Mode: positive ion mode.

{"id": "S1", "selectedIonMz": 186.2213, "chargeState": "1+", "moz": [41.0389,42.0350,56.9635,57.0703,72.9377,74.0975,84.0807,84.9597,86.0980,97.9327,100.9673,123.9468,130.1584,140.1026,186.2209], "I": [5,7,2,47,4,15,2,5,2,3,3,3,54,3,100], "assignment": ["C3H5+","","","C4H9+","","","","","","","","","C8H20N+ (C4H8 lost)","","precursor"]}
Ion formula probably C12H28N+. The call may need more than this one scan. RT 243 s.

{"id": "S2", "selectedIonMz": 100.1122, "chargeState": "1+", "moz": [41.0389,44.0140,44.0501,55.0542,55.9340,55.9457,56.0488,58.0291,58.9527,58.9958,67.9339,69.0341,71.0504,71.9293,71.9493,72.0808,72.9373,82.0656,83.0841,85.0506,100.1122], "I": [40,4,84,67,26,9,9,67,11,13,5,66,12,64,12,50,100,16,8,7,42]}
C6H14N+; most likely C6H13N as [M+H]+. No structure assigned. RT 304 s.

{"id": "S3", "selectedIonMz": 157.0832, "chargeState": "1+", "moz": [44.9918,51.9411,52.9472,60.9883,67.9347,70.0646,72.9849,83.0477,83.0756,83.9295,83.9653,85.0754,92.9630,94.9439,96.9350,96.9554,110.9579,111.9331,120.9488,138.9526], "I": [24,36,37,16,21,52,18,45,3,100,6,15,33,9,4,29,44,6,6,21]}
Low-mass fragments fit 85.0754 C4H9N2+. No formula scored well. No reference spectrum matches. RT 282 s.

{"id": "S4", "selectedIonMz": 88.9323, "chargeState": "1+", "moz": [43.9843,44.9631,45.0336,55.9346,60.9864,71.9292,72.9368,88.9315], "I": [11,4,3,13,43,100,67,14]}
Likely inorganic or metal-containing ion. RT 278 s.

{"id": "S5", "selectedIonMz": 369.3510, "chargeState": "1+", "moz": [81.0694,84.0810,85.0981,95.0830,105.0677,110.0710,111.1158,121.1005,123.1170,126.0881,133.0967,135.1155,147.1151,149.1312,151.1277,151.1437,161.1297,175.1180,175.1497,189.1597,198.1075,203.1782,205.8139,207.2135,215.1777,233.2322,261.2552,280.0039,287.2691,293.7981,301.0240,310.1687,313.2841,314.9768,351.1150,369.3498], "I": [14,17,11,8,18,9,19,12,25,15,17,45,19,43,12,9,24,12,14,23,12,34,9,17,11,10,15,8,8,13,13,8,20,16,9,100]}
Low-mass fragments fit 133.0967 C5H13N2O2+, 123.1170 C9H15+, 121.1005 C9H13+, 111.1158 C8H15+, 110.0710 C5H8N3+, 84.0810 C5H10N+, 81.0694 C6H9+. Possible markers: 110.0710 (histidine immonium), 84.0810 (lysine or pipecolate immonium). No formula scored well. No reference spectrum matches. RT 300 s.

{"id": "S6", "selectedIonMz": 247.1282, "chargeState": "1+", "moz": [55.0543,56.0491,72.0802,84.0430,85.0462,102.0540,118.0847,130.0492,132.0644,156.0989,172.8601,184.0955], "I": [5,7,100,48,3,4,22,6,9,5,9,12], "assignment": ["C4H7+","C3H6N+","C4H10N+","","","C4H8NO2+","","C5H8NO3+","C5H10NO3+","","","C9H14NO3+ (CH5NO2 lost)"]}
Tentatively gamma-glutamylvaline, CC(C)C(NC(=O)CCC(N)C(=O)O)C(=O)O or a related isomer (C10H18N2O5, [M+H]+). RT 269 s.
Chance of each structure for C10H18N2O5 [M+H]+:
gamma-glutamylvaline, CC(C)C(NC(=O)CCC(N)C(=O)O)C(=O)O: 0.40
2-amino-5-[[(1S)-1-carboxybutyl]amino]-5-oxopentanoic acid, CCCC(NC(=O)CCC(N)C(=O)O)C(=O)O: 0.04
not listed: 0.56

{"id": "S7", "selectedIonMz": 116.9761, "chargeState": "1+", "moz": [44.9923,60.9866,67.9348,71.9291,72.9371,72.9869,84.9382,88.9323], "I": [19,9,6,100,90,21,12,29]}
Likely inorganic or metal-containing ion. RT 284 s.

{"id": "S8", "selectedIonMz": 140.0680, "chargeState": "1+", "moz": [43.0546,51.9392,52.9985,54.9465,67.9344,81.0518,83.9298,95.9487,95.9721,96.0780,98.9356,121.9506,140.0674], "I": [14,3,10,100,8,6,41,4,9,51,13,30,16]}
Ion formula probably C5H11NNaO2+. The call may need more than this one scan. Much of the strong signal is not assigned to this ion. RT 244 s.

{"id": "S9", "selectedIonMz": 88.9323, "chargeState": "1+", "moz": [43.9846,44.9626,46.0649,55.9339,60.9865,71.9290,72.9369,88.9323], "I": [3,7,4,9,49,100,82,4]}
Likely inorganic or metal-containing ion. RT 272 s.

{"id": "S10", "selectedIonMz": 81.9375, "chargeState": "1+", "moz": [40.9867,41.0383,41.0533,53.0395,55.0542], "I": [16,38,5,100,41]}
No formula scored well. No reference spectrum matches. RT 288 s.

{"id": "S11", "selectedIonMz": 167.0560, "chargeState": "1+", "moz": [55.0291,82.0403,83.0226,104.9576,110.0349,120.9542,136.0136,167.0549], "I": [8,5,4,3,100,19,5,27], "assignment": ["C2H3N2+","C3H4N3+ (C3H3NO2 lost)","","","C4H4N3O+ (C2H3NO lost)","","","precursor"]}
Ion formula probably C6H7N4O2+. The call may need more than this one scan. RT 295 s.
Chance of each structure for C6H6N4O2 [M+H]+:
1-Methylxanthine, Cn1c(=O)[nH]c2nc[nH]c2c1=O: 0.36
not listed: 0.64

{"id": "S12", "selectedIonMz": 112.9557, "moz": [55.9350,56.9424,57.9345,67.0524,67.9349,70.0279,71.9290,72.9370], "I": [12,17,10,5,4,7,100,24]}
Likely inorganic or metal-containing ion. RT 290 s.

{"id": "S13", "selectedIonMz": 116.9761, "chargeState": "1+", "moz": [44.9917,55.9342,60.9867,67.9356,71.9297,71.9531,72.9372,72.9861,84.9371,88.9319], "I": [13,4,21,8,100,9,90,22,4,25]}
Likely inorganic or metal-containing ion. RT 251 s.

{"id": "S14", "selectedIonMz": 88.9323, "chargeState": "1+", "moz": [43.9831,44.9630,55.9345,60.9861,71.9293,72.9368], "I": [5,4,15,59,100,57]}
Likely inorganic or metal-containing ion. RT 271 s.

{"id": "S15", "selectedIonMz": 118.1228, "chargeState": "1+", "moz": [44.0502,45.0341,55.0547,58.0656,59.0733,59.9305,71.9287,72.0810,72.9361,73.9380,74.0962,91.0550,100.1123,118.1221], "I": [48,26,4,60,100,3,5,59,7,5,12,9,42,21], "assignment": ["C2H6N+ (C4H10O lost)","C2H5O+ (C4H11N lost)","C4H7+ (C2H9NO lost)","C3H8N+ (C3H8O lost)","","","","C4H10N+ (C2H6O lost)","","","C4H12N+ (C2H4O lost)","","C6H14N+ (H2O lost)","precursor"]}
[M+H]+ of C6H15NO, probably N,N-Diethylethanolamine, CCN(CC)CCO. RT 274 s.
Chance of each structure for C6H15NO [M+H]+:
N,N-Diethylethanolamine, CCN(CC)CCO: 0.80
not listed: 0.20

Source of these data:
Organism or sample type: Homo sapiens
Mass spectrometer: 6545 Q-TOF LC/MS
Title: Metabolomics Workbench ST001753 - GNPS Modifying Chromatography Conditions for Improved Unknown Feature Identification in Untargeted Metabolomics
